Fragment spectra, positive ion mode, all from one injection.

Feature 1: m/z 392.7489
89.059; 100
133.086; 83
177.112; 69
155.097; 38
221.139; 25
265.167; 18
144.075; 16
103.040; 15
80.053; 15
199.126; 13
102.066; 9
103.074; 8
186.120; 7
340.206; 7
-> Small ions: 89.059 C4H9O2+. RT 3.2 min.

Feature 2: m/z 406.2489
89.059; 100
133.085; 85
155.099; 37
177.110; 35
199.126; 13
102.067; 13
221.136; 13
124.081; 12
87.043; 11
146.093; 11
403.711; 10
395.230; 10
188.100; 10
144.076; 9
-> Small ions: 89.059 C4H9O2+, 87.043 C4H7O2+. RT 3.2 min.

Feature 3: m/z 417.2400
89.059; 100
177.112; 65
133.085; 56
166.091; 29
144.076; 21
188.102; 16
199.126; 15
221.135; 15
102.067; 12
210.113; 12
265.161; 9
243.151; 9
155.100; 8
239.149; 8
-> Small ions: 144.076 C5H10N3O2+, 89.059 C4H9O2+. RT 3.2 min.

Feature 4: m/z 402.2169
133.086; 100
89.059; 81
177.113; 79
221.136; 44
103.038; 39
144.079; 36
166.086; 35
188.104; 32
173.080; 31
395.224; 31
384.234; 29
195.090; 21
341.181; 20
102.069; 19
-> Small ions: 133.086 C6H13O3+, 103.038 C4H7O3+, 89.059 C4H9O2+. RT 3.2 min.

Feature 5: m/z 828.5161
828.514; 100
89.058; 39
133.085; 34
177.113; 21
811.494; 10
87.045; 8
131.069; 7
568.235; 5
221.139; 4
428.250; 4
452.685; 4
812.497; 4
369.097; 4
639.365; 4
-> [M+NH4]+ of C36H74O19; best candidate, uncertain: OCCOCCOCCOCCOCCOCCOCCOCCOCCOCCOCCOCCOCCOCCOCCOCCOCCOCCO. A better scan would help confirm this. RT 3.2 min.
Assigned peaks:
  89.058 C4H9O2+
  131.069 C6H11O3+
  133.085 C6H13O3+
  221.139 C13H19NO2+•
  828.514 C36H78NO19+ (precursor)
Chance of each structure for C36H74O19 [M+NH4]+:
  66% OCCOCCOCCOCCOCCOCCOCCOCCOCCOCCOCCOCCOCCOCCOCCOCCOCCOCCO
  34% other

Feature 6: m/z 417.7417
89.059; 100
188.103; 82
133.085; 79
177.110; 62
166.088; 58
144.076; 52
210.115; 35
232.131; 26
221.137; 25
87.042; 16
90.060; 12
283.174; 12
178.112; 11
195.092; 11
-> Small ions: 133.085 C6H13O3+, 89.059 C4H9O2+. RT 3.2 min.

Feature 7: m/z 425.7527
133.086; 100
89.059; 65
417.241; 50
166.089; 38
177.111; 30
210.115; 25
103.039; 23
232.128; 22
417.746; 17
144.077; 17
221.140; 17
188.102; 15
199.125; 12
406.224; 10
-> Small ions: 133.086 C6H13O3+, 89.059 C4H9O2+. RT 3.3 min.

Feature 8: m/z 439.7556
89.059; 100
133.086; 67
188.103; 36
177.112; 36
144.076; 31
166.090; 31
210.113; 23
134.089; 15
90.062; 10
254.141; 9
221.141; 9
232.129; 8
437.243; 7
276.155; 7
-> Small ions: 133.086 C6H13O3+, 89.059 C4H9O2+. RT 3.3 min.

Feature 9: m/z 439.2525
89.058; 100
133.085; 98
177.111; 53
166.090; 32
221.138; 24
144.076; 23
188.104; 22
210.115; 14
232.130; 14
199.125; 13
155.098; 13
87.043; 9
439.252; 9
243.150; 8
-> Ion formula probably C20H39O10+. This ion alone may not settle the call. RT 3.3 min.
Assigned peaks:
  87.043 C4H7O2+
  89.058 C4H9O2+
  133.085 C6H13O3+
  177.111 C8H17O4+
  439.252 C20H39O10+ (precursor)

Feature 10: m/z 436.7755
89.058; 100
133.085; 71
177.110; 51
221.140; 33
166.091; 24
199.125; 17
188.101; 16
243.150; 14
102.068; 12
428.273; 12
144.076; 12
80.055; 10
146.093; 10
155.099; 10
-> Small ions: 133.085 C6H13O3+. RT 3.3 min.

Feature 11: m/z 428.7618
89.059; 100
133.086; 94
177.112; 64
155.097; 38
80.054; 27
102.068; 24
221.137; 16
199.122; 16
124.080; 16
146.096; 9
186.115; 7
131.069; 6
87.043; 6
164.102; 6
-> Small ions: 133.086 C6H13O3+, 89.059 C4H9O2+, 87.043 C4H7O2+. RT 3.3 min.

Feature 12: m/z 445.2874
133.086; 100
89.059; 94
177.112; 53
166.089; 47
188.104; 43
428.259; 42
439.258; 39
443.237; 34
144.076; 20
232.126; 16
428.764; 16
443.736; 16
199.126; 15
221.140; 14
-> Neutral losses: NH3 to 428.259. Small ions: 144.076 C5H10N3O2+, 133.086 C6H13O3+, 89.059 C4H9O2+. RT 3.3 min.

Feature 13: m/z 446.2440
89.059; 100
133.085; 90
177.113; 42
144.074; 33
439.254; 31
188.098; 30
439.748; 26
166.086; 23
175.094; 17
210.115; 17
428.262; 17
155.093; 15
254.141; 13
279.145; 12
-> Likely magnesium adduct ion: MgC14H38N4O10+. RT 3.3 min.

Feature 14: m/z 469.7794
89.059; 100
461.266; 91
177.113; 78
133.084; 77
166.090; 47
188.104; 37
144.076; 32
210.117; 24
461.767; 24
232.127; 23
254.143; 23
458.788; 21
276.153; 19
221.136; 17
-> Small ions: 144.076 C5H10N3O2+, 89.059 C4H9O2+. RT 3.3 min.

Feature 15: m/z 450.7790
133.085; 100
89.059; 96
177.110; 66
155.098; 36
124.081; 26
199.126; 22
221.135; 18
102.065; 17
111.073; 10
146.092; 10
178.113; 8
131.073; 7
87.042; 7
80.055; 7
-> Small ions: 133.085 C6H13O3+, 102.065 C3H8N3O+, 89.059 C4H9O2+. RT 3.3 min.

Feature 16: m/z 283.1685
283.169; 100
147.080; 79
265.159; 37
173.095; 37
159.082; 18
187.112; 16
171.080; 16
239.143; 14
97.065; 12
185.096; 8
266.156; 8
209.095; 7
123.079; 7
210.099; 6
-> C19H23O2+; most likely C19H22O2 as [M+H]+. No structure assigned. Class: Steroids and steroid derivatives. RT 3.3 min.
Assigned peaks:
  97.065 C6H9O+
  123.079 C8H11O+
  147.080 C10H11O+
  171.080 C12H11O+
  173.095 C12H13O+
  185.096 C13H13O+
  209.095 C15H13O+
  283.169 C19H23O2+ (precursor)
Chance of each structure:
  14% CC12C=CC(=O)C=C1CCC1C2=CCC2(C)C(=O)CCC12 as [M+H]+
  14% CC12C=CC(=O)C=C1CCC1C2C(O)CC2(C)C(=O)CCC12 as [M+H-H2O]+
  7% COc1ccc2c(c1)CCC1C2CCC2C(=O)C=C(C)C21 as [M+H]+
  5% 8-methoxy-4,4a,4b,5,6,10b,11,12-octahydro-3H-chrysen-2-one, COc1ccc2c(c1)CCC1C3CCC(=O)C=C3CCC21 as [M+H]+
  60% other

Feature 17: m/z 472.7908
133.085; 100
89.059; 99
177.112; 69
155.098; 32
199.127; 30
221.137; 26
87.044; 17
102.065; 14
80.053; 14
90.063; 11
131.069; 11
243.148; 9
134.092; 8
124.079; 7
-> Small ions: 133.085 C6H13O3+, 89.059 C4H9O2+, 87.044 C4H7O2+. RT 3.4 min.

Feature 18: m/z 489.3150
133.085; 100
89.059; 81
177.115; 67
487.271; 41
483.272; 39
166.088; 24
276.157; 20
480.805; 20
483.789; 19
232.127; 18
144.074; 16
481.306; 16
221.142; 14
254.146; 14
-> Small ions: 89.059 C4H9O2+. RT 3.4 min.

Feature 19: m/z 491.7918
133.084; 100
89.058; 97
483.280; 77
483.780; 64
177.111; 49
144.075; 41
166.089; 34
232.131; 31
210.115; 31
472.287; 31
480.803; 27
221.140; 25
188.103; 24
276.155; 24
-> Small ions: 144.075 C5H10N3O2+, 89.058 C4H9O2+. RT 3.4 min.

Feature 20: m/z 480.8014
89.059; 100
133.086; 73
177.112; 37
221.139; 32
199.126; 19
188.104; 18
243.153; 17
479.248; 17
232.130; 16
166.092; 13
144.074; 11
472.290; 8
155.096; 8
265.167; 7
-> Small ions: 133.086 C6H13O3+, 89.059 C4H9O2+. RT 3.4 min.

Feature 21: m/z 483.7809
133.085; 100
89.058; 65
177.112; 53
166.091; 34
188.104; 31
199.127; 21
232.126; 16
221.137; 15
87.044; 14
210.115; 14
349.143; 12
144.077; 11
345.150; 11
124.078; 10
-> Small ions: 133.085 C6H13O3+, 87.044 C4H7O2+. RT 3.4 min.

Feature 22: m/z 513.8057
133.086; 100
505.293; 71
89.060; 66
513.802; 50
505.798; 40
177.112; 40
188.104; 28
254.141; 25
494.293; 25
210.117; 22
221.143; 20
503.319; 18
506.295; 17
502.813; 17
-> Small ions: 133.086 C6H13O3+, 89.060 C4H9O2+. RT 3.4 min.

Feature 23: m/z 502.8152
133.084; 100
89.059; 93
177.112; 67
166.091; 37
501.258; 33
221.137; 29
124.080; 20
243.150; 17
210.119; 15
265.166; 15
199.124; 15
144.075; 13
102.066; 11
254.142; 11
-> Small ions: 144.075 C5H10N3O2+, 89.059 C4H9O2+. RT 3.4 min.

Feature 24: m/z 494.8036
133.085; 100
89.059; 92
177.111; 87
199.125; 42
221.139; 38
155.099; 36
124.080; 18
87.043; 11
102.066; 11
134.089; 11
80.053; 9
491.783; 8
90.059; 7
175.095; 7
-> Small ions: 89.059 C4H9O2+. RT 3.4 min.

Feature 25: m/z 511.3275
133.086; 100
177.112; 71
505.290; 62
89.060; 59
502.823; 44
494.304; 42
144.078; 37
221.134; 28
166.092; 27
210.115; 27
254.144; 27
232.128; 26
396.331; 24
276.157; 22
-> Ion formula probably C28H47O8+. A better scan would help confirm this. RT 3.4 min.

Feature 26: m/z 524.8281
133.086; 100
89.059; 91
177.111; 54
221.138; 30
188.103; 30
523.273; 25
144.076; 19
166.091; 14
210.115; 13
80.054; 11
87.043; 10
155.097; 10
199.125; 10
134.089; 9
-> Small ions: 133.086 C6H13O3+, 89.059 C4H9O2+, 87.043 C4H7O2+. RT 3.4 min.

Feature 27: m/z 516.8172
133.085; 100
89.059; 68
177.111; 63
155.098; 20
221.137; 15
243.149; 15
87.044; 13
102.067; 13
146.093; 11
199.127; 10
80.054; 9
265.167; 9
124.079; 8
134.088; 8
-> Small ions: 89.059 C4H9O2+, 87.044 C4H7O2+. RT 3.4 min.

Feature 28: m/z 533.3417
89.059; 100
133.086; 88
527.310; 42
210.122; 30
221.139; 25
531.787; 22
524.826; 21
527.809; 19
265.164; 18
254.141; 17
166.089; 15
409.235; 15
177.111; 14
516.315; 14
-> Small ions: 133.086 C6H13O3+, 89.059 C4H9O2+. RT 3.5 min.

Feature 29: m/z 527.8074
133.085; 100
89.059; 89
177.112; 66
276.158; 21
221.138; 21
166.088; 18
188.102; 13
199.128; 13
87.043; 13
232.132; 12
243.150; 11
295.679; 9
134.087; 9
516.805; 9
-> Small ions: 133.085 C6H13O3+, 89.059 C4H9O2+, 87.043 C4H7O2+. RT 3.5 min.

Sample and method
Species: Homo sapiens
MS platform: maXis
Study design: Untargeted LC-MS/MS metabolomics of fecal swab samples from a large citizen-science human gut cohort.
Material: feces
Clinical group: unhealthy (not otherwise specified)
Extract: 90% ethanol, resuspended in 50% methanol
Data set: AmericanGut3K dataset
Keywords: Fecal
